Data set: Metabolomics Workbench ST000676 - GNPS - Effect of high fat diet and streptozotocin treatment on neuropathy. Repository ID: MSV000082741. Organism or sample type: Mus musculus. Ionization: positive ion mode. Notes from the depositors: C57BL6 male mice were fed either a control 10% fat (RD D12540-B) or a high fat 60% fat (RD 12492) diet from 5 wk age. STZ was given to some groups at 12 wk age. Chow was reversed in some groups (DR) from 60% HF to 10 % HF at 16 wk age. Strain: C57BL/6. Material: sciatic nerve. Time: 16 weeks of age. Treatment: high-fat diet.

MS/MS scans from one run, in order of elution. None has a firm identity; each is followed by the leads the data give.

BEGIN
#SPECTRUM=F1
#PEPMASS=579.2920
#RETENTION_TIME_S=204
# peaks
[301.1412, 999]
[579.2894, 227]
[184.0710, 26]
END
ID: The ion is C32H44NaO8+. A better scan would help confirm this.

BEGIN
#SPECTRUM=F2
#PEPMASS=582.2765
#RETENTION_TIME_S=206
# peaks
[565.2455, 999] = C29H43O7P2+
[509.1886, 198]
[582.2740, 188] = C29H46NO7P2+ precursor
[453.1278, 59]
[279.1131, 54]
[223.0512, 50] = C11H12O3P+
[335.1805, 24]
[397.3633, 20]
[271.2083, 17]
[302.1397, 15]
[297.1313, 12]
END
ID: Best ion formula, uncertain: C29H46NO7P2+.

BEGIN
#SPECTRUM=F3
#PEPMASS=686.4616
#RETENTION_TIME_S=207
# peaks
[391.2821, 999] = C24H39O4+
[279.1590, 311] = C16H23O4+
[149.0224, 286] = C8H5O3+
[686.4700, 144]
[205.0844, 82] = C12H13O3+
[167.0336, 71] = C8H7O4+
[408.3079, 35]
[261.1465, 35]
[113.1319, 21]
[296.1870, 16]
[408.3269, 11]
[571.4683, 10]
END
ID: Best ion formula, uncertain: C40H64NO8+. This ion alone may not settle the call.

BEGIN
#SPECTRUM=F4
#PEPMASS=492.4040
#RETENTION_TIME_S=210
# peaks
[102.1281, 999] = C6H16N+
[492.4001, 697] = C30H54NO4+ precursor
[433.2724, 67]
[397.0819, 40]
[433.2570, 38]
[391.2897, 37]
[101.1096, 29]
[363.1776, 26]
[475.3001, 25]
[163.0150, 24]
[149.0237, 22]
[490.7959, 21]
[475.2812, 19]
[88.1154, 16]
END
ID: Best ion formula, uncertain: C30H54NO4+. A better scan would help confirm this.

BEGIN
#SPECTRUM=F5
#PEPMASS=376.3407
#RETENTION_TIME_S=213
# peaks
[341.3049, 999] = C21H41O3+
[376.3394, 834] = C21H46NO4+ precursor
[359.3162, 740] = C21H43O4+
[256.9653, 228]
[267.2669, 176] = C18H35O+
[133.0843, 170]
[183.2122, 125]
[315.2899, 96] = C19H39O3+
[95.0863, 86] = C7H11+
[341.2342, 72]
[316.0006, 71]
[89.0598, 68]
[341.2599, 61]
[327.3006, 54]
END
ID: Best ion formula, uncertain: C21H46NO4+. This ion alone may not settle the call.

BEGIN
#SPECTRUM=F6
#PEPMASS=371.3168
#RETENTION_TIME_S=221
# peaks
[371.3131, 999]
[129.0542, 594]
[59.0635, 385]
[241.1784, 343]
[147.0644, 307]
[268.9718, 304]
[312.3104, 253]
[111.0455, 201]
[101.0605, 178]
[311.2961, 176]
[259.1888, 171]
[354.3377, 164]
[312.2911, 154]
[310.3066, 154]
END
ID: Ion C22H43O4+, likely [M+H]+ of C22H42O4; structure open.

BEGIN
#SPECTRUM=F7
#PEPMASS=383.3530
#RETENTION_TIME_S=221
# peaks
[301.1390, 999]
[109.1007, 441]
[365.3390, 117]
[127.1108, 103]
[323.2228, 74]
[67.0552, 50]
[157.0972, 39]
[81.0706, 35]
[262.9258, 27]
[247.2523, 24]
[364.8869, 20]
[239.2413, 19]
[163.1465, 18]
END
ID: Best ion formula, uncertain: C24H47O3+.

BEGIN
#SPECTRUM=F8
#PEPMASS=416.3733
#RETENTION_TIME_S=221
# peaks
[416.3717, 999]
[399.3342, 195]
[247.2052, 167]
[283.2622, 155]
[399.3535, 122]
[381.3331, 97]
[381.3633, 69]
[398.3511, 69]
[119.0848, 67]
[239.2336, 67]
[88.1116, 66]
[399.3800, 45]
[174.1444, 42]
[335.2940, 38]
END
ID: Best ion formula, uncertain: C24H50NO4+.

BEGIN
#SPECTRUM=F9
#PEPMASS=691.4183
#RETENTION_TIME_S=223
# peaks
[413.2643, 999] = C24H38NaO4+
[691.4104, 459] = C40H60NaO8+ precursor
[301.1391, 325] = C16H22NaO4+
[631.5429, 40]
[576.4977, 15]
END
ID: Best ion formula, uncertain: C40H60NaO8+. A better scan would help confirm this.

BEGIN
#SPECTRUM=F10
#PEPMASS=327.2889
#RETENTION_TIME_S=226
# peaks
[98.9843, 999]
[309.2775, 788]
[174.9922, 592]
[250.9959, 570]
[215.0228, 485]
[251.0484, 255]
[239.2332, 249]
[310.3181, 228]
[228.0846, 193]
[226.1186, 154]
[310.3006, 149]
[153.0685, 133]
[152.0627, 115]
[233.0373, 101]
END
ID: Mass differences fit H2O to 309.2775.

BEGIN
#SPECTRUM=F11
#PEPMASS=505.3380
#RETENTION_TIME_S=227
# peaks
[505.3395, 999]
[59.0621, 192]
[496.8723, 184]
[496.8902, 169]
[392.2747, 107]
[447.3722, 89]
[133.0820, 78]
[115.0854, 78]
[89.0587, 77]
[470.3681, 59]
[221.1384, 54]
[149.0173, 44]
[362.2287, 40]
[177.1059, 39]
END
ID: Fragments with one fitting formula: 115.0854 C5H11N2O+, 89.0587 C4H9O2+. Commonly read as 89.0587 (polyethylene glycol unit), though other structures fit.

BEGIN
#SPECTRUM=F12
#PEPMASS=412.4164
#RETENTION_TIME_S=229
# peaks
[395.3886, 999] = C26H51O2+
[412.4171, 286] = C26H54NO2+ precursor
[377.3495, 37]
[109.1007, 34]
[123.1170, 33]
[151.1499, 28]
[301.1469, 27]
[137.1317, 25]
[395.2266, 21]
[191.1823, 19]
[69.0697, 19]
[356.2356, 18]
[111.1167, 18]
[95.0893, 16]
END
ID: Ion C26H54NO2+, likely [M+NH4]+ of C26H50O2; structure open.

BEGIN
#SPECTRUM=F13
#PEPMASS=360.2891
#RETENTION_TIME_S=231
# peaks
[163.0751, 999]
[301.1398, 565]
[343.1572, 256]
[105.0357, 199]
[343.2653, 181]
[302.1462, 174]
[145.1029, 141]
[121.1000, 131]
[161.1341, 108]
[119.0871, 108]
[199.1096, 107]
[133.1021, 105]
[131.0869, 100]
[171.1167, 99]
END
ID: Fragments with one fitting formula: 171.1167 C13H15+, 133.1021 C10H13+.

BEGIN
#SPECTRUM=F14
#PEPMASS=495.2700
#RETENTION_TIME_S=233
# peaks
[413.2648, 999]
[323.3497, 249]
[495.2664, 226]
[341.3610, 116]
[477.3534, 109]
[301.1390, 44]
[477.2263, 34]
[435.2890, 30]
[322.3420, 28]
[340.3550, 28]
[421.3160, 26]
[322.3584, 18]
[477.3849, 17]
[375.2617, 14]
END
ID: Tentative formulas, best first: C23H44O9P+ 0.12.

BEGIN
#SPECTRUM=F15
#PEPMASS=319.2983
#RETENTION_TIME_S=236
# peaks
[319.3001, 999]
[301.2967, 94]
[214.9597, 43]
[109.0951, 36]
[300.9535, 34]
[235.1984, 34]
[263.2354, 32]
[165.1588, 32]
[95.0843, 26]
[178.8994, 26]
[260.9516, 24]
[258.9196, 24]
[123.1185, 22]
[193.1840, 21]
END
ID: Best ion formula, uncertain: C22H39O+. A better scan would help confirm this.

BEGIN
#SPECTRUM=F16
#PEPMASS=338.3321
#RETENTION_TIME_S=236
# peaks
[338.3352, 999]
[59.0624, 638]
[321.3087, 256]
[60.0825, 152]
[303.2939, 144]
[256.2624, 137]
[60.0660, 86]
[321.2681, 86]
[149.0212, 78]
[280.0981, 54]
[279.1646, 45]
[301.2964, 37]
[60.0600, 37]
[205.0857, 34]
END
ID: Best ion formula, uncertain: C22H42NO+. What was isolated is the M+2 isotope of that ion.

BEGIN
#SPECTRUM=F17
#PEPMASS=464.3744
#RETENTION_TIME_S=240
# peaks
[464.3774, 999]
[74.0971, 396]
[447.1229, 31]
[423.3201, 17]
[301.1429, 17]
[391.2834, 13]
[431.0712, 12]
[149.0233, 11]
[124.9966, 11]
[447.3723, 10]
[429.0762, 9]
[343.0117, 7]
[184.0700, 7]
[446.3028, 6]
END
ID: Tentative formulas, best first: C28H50NO4+ 0.22. Fragments with one fitting formula: 74.0971 C4H12N+.

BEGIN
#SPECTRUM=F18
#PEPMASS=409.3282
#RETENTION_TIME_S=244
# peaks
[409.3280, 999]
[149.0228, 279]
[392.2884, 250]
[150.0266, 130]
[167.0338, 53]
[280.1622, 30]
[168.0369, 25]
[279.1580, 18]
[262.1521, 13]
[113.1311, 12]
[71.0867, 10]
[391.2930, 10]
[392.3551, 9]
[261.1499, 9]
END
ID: The ion is C23H46NaO4+. This ion alone may not settle the call.

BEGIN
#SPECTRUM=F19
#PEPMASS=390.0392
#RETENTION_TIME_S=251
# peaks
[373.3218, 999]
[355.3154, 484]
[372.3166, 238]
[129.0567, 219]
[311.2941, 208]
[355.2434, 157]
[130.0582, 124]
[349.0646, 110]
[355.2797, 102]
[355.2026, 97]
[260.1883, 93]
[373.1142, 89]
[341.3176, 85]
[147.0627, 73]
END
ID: Not annotated.

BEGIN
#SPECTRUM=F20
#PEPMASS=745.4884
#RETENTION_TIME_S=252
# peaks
[745.4899, 999] = C44H65N4O6+ precursor
[219.1742, 840] = C15H23O+
[728.4625, 165] = C44H62N3O6+
[163.1114, 34] = C11H15O+
[672.3996, 31]
[203.1422, 13]
END
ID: [M+NH4]+ of C44H61N3O6; best candidate, uncertain: CC(C)(C)c1cc(Cn2c(=O)n(Cc3cc(C(C)(C)C)c(O)c(C(C)(C)C)c3)c(=O)n(Cc3cc(C(C)(C)C)c(O)c(C(C)(C)C)c3)c2=O)ccc1O.
Chance of each structure for C44H61N3O6 [M+NH4]+: CC(C)(C)c1cc(Cn2c(=O)n(Cc3cc(C(C)(C)C)c(O)c(C(C)(C)C)c3)c(=O)n(Cc3cc(C(C)(C)C)c(O)c(C(C)(C)C)c3)c2=O)ccc1O (67%); not listed (33%)

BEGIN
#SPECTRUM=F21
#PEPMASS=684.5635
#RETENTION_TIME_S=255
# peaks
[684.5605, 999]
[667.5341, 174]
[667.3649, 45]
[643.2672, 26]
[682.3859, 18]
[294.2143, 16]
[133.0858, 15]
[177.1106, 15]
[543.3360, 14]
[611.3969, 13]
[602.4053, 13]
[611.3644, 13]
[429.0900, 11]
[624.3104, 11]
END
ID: Tentative formulas, best first: C40H75N3NaO4+ 0.97. Top candidate: [M+Na]+ of C40H75N3O4. Assuming C40H75N3NaO4+: peaks explained: 667.5341 C40H72N2NaO4+, 294.2143 C14H29N3NaO2+.

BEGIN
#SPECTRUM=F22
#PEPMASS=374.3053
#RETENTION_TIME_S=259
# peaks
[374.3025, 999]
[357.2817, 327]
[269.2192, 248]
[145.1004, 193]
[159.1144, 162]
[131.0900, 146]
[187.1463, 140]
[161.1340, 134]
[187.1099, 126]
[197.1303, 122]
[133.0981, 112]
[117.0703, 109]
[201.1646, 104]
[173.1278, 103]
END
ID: The ion is C24H40NO2+.

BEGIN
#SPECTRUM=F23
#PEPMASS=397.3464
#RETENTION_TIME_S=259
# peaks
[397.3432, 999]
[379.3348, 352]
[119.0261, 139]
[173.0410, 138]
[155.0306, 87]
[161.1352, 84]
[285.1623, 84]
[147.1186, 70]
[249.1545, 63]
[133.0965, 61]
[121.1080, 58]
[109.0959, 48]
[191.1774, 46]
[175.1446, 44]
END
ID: Ion C28H45O+, likely [M+H]+ of C28H44O; structure open.

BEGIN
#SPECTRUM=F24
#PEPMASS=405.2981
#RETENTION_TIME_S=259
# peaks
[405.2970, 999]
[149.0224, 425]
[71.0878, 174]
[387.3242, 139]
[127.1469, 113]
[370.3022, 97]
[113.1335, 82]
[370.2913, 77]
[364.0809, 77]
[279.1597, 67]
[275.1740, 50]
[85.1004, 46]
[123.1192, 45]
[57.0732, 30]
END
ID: Ion C25H41O4+, likely [M+H]+ of C25H40O4; structure open.

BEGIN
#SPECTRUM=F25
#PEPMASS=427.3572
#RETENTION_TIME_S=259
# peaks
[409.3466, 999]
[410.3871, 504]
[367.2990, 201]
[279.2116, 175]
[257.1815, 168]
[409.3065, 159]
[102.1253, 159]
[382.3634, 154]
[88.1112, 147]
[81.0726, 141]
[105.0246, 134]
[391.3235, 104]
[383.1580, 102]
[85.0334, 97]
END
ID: Mass differences fit H2O to 409.3466. Fragments with one fitting formula: 88.1112 C5H14N+.

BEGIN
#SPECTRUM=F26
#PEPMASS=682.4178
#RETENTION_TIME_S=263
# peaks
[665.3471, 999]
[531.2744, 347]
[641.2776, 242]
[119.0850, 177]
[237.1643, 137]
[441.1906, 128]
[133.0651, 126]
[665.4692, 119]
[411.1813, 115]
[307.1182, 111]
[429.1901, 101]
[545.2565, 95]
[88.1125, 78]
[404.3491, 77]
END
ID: Fragments with one fitting formula: 119.0850 C9H11+, 88.1125 C5H14N+.

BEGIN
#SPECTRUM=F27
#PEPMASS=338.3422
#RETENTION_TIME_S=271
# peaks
[338.3411, 999] = C22H44NO+ precursor
[321.3147, 699] = C22H41O+
[303.3040, 482] = C22H39+
[135.1165, 168] = C10H15+
[83.0865, 157] = C6H11+
[97.1017, 146] = C7H13+
[69.0718, 139]
[149.1317, 135] = C11H17+
[121.1010, 124] = C9H13+
[95.0860, 102] = C7H11+
[57.0726, 96]
[163.1472, 94] = C12H19+
[81.0711, 85]
[111.1166, 80] = C8H15+
END
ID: Tentatively the lipid FA 22:1 amide (C22H43NO, [M+H]+).

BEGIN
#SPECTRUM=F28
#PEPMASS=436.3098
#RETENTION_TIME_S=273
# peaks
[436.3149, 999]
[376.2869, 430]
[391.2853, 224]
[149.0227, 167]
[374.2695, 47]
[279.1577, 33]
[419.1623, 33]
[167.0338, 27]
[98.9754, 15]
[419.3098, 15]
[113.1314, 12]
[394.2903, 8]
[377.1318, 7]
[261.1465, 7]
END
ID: Tentative formulas, best first: C22H46NO5S+ 0.13.

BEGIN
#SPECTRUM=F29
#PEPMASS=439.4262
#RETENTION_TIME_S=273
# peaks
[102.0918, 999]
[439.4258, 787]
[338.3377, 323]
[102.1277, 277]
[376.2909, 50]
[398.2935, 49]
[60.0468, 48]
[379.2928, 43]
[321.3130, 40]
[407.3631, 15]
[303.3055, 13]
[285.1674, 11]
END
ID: Fragments with one fitting formula: 102.1277 C6H16N+, 102.0918 C5H12NO+.
